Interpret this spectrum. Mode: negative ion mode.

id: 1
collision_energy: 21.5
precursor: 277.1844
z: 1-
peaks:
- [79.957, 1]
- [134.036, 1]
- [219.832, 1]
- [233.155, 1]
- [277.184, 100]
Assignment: Tentative composition C14H29O3S-. This scan alone may not settle the call. Elutes at 97 s.

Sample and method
Sample origin: Solanum lycopersicum
Acquired on: Thermo Q Exactive Plus Orbitrap
Treatment: control (no waterlogging)
Method: C30 reversed phase, negative mode
Extract: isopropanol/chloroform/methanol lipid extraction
Strain: Moneymaker
Material: roots
This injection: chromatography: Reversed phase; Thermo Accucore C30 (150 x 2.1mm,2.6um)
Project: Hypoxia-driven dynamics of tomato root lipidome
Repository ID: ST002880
